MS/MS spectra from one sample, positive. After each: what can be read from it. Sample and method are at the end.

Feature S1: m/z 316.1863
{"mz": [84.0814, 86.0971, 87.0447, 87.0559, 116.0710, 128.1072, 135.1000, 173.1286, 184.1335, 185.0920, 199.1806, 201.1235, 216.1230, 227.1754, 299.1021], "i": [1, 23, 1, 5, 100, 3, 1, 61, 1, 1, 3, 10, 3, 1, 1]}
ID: Ion C14H26N3O5+, likely [M+H]+ of C14H25N3O5; structure open. Confidence 0.99. Observed at 2.7 min.
Possible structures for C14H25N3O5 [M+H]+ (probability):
- 0.22 Ser-Ile-Pro, CCC(C)C(NC(=O)C(N)CO)C(=O)N1CCCC1C(=O)O
- 0.17 Ser-Leu-Pro, CC(C)CC(NC(=O)C(N)CO)C(=O)N1CCCC1C(=O)O
- 0.61 none of these

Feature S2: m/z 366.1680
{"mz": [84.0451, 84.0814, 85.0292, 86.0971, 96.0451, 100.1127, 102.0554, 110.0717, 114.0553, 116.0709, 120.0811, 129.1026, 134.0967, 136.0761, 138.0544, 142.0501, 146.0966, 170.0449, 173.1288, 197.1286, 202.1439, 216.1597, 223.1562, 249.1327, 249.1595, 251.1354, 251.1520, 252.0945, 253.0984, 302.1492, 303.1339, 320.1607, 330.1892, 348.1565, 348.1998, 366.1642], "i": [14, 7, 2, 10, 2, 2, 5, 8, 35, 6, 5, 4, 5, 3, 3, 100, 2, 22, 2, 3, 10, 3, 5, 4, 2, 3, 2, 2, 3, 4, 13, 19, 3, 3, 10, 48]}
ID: Ion formula probably C17H24N3O6+. Confidence 0.61. Observed at 2.6 min.

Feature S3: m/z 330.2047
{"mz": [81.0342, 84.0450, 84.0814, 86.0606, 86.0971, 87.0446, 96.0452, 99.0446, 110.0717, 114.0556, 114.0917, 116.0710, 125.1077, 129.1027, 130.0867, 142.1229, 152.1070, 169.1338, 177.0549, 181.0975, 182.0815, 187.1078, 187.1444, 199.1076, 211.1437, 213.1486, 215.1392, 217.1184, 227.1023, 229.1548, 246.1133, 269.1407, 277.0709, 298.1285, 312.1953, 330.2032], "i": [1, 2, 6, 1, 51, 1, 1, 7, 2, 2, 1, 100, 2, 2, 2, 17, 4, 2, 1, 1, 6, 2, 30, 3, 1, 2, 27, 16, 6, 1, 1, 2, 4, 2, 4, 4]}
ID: Tentatively Ile-Thr-Pro, CCC(C)C(N)C(=O)NC(C(=O)N1CCCC1C(=O)O)C(C)O or a related isomer (C15H27N3O5, [M+H]+). Confidence 0.53. Observed at 2.4 min.
Possible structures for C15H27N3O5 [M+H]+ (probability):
- 0.25 Ile-Thr-Pro, CCC(C)C(N)C(=O)NC(C(=O)N1CCCC1C(=O)O)C(C)O
- 0.13 Leu-Thr-Pro, CC(C)CC(N)C(=O)NC(C(=O)N1CCCC1C(=O)O)C(C)O
- 0.62 none of these

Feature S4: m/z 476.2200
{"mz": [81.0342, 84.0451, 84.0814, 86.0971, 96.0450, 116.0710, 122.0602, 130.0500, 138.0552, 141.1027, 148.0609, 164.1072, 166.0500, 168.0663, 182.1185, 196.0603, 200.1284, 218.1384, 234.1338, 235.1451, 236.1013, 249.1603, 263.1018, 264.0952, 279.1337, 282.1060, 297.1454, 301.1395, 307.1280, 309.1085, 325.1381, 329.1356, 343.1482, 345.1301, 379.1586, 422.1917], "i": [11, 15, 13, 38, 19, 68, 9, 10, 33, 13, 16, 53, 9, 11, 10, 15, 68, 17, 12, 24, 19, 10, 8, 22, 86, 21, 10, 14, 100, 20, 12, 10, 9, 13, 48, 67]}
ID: By mass alone: 138.0552 C7H8NO2+, 116.0710 C5H10NO2+, 86.0971 C5H12N+. Often a marker: 86.0971 (leucine or isoleucine immonium); isomers are possible. Formula: undetermined. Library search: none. Observed at 2.6 min.

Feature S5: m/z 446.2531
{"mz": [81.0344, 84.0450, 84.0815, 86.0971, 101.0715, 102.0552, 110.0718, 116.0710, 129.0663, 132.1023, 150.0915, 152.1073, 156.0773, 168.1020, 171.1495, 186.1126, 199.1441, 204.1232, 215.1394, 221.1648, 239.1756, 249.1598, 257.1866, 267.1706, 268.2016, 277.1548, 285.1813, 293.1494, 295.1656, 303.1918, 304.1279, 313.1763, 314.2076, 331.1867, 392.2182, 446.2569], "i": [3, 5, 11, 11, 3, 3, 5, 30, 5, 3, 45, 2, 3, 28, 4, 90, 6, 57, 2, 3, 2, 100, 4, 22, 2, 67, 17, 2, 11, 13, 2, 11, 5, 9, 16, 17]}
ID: By mass alone: 116.0710 C5H10NO2+, 86.0971 C5H12N+, 84.0815 C5H10N+. Formula: undetermined. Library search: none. Observed at 2.7 min.

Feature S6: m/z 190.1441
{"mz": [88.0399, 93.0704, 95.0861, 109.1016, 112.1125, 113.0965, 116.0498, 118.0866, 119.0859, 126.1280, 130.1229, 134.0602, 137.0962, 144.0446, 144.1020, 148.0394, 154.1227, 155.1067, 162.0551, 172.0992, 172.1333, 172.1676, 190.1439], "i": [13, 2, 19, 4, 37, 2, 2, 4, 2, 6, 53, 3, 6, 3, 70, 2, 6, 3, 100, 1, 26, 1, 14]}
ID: Mass differences fit H2O to 172.1333, C2H6O to 144.1020, C2H4O2 to 130.1229. Ion C9H20NO3+, likely [M+H]+ of C9H19NO3; structure open. Confidence 0.98. Observed at 2.8 min.
Possible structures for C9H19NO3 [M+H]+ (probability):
- 0.12 CCCCCC(O)C(N)CC(=O)O (in silico)
- 0.05 CCCCC(O)CC(N)CC(=O)O (in silico)
- 0.83 none of these

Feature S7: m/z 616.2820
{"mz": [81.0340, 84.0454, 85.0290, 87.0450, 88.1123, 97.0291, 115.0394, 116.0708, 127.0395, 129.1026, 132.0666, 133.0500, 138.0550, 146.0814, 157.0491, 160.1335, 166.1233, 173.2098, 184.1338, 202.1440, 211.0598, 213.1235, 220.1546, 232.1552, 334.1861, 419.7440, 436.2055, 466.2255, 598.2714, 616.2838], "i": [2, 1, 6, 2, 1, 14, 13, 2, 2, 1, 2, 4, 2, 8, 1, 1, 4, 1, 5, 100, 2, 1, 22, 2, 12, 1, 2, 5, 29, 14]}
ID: Mass differences fit H2O to 598.2714. By mass alone: 146.0814 C6H12NO3+, 115.0394 C5H7O3+, 97.0291 C5H5O2+. Formula candidates: C25H46NO16+ (score 0.76, explains 96%); C36H43NO6P+ (score 0.19, explains 100%). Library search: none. Observed at 2.4 min.

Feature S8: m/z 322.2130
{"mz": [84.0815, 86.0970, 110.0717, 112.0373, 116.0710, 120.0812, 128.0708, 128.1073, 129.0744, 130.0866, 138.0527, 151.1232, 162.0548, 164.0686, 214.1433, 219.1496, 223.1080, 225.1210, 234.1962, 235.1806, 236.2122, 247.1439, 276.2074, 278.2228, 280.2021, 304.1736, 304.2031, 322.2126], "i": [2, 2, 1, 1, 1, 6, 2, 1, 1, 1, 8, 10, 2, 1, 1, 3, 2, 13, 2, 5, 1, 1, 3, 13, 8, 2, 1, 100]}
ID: Mass differences fit C2H2O to 280.2021, CO2 to 278.2228, CH2O2 to 276.2074. Ion formula probably C17H28N3O3+. This scan alone may not settle the call. Confidence 0.76. Observed at 2.6 min.
Possible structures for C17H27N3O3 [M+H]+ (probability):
- 0.12 CC(=O)NC(CCCCNCCCCc1cccnc1)C(=O)O (in silico)
- 0.88 none of these

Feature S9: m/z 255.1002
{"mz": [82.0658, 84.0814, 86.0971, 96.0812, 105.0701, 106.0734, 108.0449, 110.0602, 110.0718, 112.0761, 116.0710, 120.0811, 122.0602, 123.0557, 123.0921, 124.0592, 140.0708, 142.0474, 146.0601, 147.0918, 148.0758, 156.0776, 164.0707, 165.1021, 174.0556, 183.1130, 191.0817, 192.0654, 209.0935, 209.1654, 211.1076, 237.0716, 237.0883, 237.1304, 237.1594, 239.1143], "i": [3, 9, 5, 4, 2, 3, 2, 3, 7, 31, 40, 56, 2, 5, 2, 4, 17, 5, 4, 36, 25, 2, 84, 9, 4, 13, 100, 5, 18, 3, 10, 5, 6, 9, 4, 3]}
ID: By mass alone: 147.0918 C9H11N2+, 120.0811 C8H10N+, 116.0710 C5H10NO2+. Often a marker: 120.0811 (phenylalanine immonium); isomers are possible. Formula: undetermined. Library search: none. Observed at 2.5 min.

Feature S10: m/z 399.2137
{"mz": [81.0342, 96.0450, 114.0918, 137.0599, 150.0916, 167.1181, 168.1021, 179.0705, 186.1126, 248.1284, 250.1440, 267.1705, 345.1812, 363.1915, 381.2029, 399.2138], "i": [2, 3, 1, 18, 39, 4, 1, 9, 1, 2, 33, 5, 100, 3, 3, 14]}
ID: Mass differences fit 3 H2O to 345.1812. By mass alone: 150.0916 C9H12NO+. Formula candidates: C19H31N2O7+ (score 0.60, explains 100%). If right, neutral C19H30N2O7, [M+H]+. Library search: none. Observed at 2.5 min.

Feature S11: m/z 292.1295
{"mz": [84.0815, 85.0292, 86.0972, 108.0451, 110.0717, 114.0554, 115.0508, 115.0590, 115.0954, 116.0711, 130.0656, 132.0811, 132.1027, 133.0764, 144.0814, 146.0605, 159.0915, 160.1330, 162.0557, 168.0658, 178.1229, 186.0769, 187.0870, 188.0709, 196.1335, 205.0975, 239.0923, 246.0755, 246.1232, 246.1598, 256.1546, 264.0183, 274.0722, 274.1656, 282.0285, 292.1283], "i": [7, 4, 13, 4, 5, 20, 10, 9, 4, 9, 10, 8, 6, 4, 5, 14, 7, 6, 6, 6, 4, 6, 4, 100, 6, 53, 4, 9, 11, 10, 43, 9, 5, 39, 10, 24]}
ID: Mass differences fit CH2O2 to 246.1232. Ion C14H18N3O4+, likely [M+H]+ of C14H17N3O4; structure open. Confidence 0.79. Observed at 2.8 min.
Possible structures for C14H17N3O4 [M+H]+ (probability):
- 0.40 NC(CO)C(=O)NC(Cc1c[nH]c2ccccc12)C(=O)O
- 0.03 CC(NNC(Cc1c[nH]c2ccccc12)C(=O)O)C(=O)O
- 0.57 none of these

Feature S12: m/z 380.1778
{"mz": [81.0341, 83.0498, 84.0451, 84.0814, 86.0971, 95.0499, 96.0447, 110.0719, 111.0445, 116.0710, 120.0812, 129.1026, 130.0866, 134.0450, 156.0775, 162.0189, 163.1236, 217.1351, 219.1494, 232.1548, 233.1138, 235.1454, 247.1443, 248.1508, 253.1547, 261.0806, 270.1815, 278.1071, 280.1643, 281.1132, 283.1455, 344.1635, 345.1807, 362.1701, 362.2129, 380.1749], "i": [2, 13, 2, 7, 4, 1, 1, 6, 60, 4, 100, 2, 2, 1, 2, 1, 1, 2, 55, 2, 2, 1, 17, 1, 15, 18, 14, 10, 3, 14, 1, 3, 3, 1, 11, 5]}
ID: By mass alone: 120.0812 C8H10N+, 111.0445 C6H7O2+, 83.0498 C5H7O+. Often a marker: 120.0812 (phenylalanine immonium); isomers are possible. Formula: undetermined. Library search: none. Observed at 2.6 min.

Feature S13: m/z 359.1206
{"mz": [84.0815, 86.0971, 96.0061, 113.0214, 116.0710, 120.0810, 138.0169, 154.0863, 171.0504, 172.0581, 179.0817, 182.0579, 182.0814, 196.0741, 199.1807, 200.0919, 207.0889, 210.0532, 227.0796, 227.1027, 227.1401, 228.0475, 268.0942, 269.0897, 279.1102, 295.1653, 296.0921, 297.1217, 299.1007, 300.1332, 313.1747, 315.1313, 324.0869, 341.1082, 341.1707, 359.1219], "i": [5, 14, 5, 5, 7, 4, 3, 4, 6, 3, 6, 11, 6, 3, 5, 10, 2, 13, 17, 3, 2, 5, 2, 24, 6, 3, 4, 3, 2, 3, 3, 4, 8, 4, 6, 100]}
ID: Mass differences fit CO2 to 315.1313, C5H8O4 to 227.0796. Ion C16H20N2NaO6+, likely [M+Na]+ of C16H20N2O6; structure open. Another ion of the same compound would help confirm this. Confidence 0.72. Observed at 2.4 min.

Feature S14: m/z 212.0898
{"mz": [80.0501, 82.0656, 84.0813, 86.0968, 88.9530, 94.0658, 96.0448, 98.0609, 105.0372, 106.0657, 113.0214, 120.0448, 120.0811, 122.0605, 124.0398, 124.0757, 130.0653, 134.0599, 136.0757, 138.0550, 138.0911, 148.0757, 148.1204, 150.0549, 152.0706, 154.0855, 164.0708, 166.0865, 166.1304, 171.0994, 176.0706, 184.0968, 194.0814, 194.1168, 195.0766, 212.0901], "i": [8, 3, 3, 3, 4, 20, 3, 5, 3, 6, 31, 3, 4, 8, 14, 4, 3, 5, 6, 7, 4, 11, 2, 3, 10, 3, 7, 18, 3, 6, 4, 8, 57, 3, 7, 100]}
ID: Ion formula C8H15NNaO4+; adduct and structure open. Another ion of the same compound would help confirm this. Observed at 2.7 min.

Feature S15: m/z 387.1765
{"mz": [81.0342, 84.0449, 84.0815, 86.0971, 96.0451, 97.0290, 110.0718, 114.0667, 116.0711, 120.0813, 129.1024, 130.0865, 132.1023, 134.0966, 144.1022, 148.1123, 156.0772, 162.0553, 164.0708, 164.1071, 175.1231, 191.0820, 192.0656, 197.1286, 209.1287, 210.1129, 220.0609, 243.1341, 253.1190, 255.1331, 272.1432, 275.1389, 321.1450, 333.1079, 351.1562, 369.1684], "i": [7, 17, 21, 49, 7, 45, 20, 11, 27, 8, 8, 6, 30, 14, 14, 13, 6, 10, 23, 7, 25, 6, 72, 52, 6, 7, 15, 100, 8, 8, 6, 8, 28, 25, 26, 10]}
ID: Mass differences fit 2 H2O to 351.1562. Ion formula probably C17H27N2O8+. Confidence 0.64. Observed at 2.7 min.

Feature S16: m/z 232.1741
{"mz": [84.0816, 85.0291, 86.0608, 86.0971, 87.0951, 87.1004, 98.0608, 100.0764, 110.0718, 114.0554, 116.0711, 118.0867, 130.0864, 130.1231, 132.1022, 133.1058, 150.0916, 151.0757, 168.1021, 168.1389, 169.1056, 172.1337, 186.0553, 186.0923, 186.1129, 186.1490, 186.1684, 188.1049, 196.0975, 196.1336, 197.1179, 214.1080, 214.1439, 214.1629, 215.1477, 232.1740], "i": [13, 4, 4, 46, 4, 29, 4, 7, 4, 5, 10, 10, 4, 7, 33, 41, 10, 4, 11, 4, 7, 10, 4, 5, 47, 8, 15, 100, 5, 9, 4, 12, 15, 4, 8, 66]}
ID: Mass differences fit CH2O2 to 186.1684. Ion formula probably C11H23N2O3+. What was isolated is the M+1 isotope of that ion. Observed at 2.3 min.

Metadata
Species: Mus musculus
Instrument: Q Exactive
Preparation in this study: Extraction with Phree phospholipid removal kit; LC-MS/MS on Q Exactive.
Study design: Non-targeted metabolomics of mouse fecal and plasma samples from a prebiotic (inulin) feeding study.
Treatment: inulin prebiotic
Material: feces
Extract: Phree phospholipid removal kit
Project: Plasma and Fecal Samples
